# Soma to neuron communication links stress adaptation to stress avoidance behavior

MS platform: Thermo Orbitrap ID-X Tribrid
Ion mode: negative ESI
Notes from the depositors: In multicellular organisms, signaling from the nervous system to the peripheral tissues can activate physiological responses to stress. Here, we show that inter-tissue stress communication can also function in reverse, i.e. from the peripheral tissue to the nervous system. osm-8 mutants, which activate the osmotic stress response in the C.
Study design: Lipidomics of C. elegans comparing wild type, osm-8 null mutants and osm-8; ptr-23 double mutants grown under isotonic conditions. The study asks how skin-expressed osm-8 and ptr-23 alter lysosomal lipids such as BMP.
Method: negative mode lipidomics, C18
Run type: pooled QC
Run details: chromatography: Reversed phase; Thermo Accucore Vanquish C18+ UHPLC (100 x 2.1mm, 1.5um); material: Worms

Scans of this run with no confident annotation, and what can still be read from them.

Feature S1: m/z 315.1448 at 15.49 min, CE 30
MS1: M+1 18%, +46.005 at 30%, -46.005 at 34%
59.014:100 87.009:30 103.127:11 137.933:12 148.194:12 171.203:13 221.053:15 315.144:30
Composition C15H23O7-; not identified further. A better scan would help confirm this.
Peak formulas, by exact mass: m/z 59.014 C2H3O2- | m/z 87.009 C3H3O3- | m/z 315.144 C15H23O7- precursor

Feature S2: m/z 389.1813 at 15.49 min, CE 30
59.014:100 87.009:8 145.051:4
Best ion formula, uncertain: C18H29O9-. The spectrum may be mixed.
Peak formulas, by exact mass: m/z 59.014 C2H3O2- | m/z 87.009 C3H3O3- | m/z 145.051 C6H9O4-

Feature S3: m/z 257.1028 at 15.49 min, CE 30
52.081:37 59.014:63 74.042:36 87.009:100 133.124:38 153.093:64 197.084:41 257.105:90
Best ion formula, uncertain: C12H17O6-. The spectrum may be mixed.
Peak formulas, by exact mass: m/z 59.014 C2H3O2- | m/z 87.009 C3H3O3- | m/z 153.093 C9H13O2- | m/z 257.105 C12H17O6- precursor

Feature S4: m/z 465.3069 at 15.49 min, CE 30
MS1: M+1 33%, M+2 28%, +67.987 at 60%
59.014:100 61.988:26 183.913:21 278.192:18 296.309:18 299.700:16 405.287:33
Neutral losses: C2H4O2 to 405.287.

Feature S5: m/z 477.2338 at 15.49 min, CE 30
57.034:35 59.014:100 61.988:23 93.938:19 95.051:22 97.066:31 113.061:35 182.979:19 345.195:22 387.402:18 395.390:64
Best ion formula, uncertain: C22H37O11-. A better scan would help confirm this. The spectrum may be mixed.
Peak formulas, by exact mass: m/z 57.034 C3H5O- | m/z 59.014 C2H3O2- | m/z 95.051 C6H7O- | m/z 97.066 C6H9O- | m/z 113.061 C6H9O2- | m/z 182.979 C3H3O9-

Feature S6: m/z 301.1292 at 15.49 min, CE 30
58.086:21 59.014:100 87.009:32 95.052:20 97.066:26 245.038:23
Best ion formula, uncertain: C14H21O7-. The spectrum may be mixed.
Peak formulas, by exact mass: m/z 59.014 C2H3O2- | m/z 87.009 C3H3O3- | m/z 97.066 C6H9O-

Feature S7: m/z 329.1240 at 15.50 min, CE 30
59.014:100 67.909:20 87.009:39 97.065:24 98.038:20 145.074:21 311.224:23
Best ion formula, uncertain: C15H21O8-. The spectrum may be mixed.
Peak formulas, by exact mass: m/z 59.014 C2H3O2- | m/z 87.009 C3H3O3- | m/z 97.065 C6H9O-

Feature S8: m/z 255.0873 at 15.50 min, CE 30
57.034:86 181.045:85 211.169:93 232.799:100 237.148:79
Best ion formula, uncertain: C12H15O6-. A better scan would help confirm this. The spectrum may be mixed.

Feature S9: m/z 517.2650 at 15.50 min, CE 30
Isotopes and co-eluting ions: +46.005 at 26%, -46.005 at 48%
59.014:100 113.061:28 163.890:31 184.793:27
Best ion formula, uncertain: C25H41O11-. This ion alone may not settle the call.
Peak formulas, by exact mass: m/z 59.014 C2H3O2- | m/z 113.061 C6H9O2-

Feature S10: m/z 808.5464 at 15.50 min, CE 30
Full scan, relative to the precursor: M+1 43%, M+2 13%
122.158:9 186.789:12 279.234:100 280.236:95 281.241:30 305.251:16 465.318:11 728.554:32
Best ion formula, uncertain: C43H80NNaO9P-. This ion alone may not settle the call.

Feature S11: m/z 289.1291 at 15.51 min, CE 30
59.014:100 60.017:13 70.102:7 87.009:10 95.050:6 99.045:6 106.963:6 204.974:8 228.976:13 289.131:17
Composition C13H21O7-; not identified further. A better scan would help confirm this. The spectrum may be mixed.
Peak formulas, by exact mass: m/z 59.014 C2H3O2- | m/z 87.009 C3H3O3- | m/z 95.050 C6H7O- | m/z 99.045 C5H7O2- | m/z 289.131 C13H21O7- precursor

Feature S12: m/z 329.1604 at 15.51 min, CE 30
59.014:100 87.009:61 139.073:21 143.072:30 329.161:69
Best ion formula, uncertain: C16H25O7-. A better scan would help confirm this. The spectrum may be mixed.
Peak formulas, by exact mass: m/z 59.014 C2H3O2- | m/z 87.009 C3H3O3- | m/z 143.072 C7H11O3- | m/z 329.161 C16H25O7- precursor

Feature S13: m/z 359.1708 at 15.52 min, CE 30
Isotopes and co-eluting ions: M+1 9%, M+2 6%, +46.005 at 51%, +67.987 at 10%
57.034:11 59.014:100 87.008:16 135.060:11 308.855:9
Best ion formula, uncertain: C17H27O8-.
Peak formulas, by exact mass: m/z 57.034 C3H5O- | m/z 59.014 C2H3O2- | m/z 87.008 C3H3O3-

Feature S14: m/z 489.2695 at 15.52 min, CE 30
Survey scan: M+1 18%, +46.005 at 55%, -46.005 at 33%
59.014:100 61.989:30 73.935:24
Best ion formula, uncertain: C24H41O10-. A better scan would help confirm this.
Peak formulas, by exact mass: m/z 59.014 C2H3O2-

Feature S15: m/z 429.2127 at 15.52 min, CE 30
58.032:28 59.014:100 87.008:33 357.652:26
Best ion formula, uncertain: C21H33O9-. A better scan would help confirm this. The spectrum may be mixed.
Peak formulas, by exact mass: m/z 59.014 C2H3O2- | m/z 87.008 C3H3O3-

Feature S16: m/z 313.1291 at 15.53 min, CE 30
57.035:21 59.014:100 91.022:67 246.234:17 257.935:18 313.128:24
Best ion formula, uncertain: C15H21O7-. A better scan would help confirm this. The spectrum may be mixed.
Peak formulas, by exact mass: m/z 57.035 C3H5O- | m/z 59.014 C2H3O2- | m/z 313.128 C15H21O7- precursor

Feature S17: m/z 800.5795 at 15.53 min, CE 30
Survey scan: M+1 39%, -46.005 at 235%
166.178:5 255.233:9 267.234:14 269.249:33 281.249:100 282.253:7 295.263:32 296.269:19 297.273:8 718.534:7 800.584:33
Composition C44H83NO9P-; not identified further. A better scan would help confirm this.
Peak formulas, by exact mass: m/z 255.233 C16H31O2- | m/z 269.249 C17H33O2- | m/z 281.249 C18H33O2- | m/z 800.584 C44H83NO9P- precursor

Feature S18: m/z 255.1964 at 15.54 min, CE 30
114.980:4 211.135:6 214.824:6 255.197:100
Composition C15H27O3-; not identified further. The spectrum may be mixed.

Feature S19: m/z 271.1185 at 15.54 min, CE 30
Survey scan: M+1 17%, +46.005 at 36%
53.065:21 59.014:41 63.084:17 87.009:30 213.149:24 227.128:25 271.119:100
Best ion formula, uncertain: C13H19O6-.
Peak formulas, by exact mass: m/z 59.014 C2H3O2- | m/z 87.009 C3H3O3- | m/z 227.128 C12H19O4- loss of CO2 | m/z 271.119 C13H19O6- precursor

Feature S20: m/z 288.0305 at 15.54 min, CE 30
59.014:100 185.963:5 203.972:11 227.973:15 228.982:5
Formula candidates: C11H12Cl2N3O2-, score 0.09. The spectrum may be mixed.

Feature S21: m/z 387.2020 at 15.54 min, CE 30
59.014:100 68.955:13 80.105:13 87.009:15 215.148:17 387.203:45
Best ion formula, uncertain: C19H31O8-. The spectrum may be mixed.
Peak formulas, by exact mass: m/z 59.014 C2H3O2- | m/z 87.009 C3H3O3- | m/z 387.203 C19H31O8- precursor

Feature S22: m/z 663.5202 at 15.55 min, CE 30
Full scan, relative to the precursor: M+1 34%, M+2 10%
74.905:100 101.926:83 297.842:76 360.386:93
Reads as inorganic or metal-containing ion.
